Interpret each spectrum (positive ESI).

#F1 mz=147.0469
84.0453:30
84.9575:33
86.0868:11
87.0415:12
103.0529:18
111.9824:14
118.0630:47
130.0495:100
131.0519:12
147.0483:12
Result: No annotation. Retention 0.6 min.

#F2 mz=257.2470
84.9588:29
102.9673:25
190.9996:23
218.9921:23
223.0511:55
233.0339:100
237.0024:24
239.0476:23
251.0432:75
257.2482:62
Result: Best ion formula, uncertain: C16H33O2+. Some main peaks are unassigned, so the spectrum may be mixed. Retention 1.6 min.

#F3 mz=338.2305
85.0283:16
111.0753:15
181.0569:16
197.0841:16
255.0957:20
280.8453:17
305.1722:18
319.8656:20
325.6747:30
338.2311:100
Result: Best ion formula, uncertain: C17H33NNaO4+. Another ion of the same compound would help confirm this. Some main peaks are unassigned, so the spectrum may be mixed. Retention 5.1 min.

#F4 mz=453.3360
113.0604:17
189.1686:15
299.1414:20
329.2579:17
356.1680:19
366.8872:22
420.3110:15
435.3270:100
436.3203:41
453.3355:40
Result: No confident match or formula. Retention 5.2 min.

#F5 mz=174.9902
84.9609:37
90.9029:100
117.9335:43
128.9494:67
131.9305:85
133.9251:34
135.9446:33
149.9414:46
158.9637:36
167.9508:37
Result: Reads as inorganic or metal-containing ion. Retention 15.0 min.

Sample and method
Source: Homo sapiens
Mass spectrometer: maXis 4G
Preparation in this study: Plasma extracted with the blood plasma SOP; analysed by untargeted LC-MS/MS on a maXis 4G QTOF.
Clinical group: healthy
Material: blood plasma
Title: Nobel twin study blood plasma
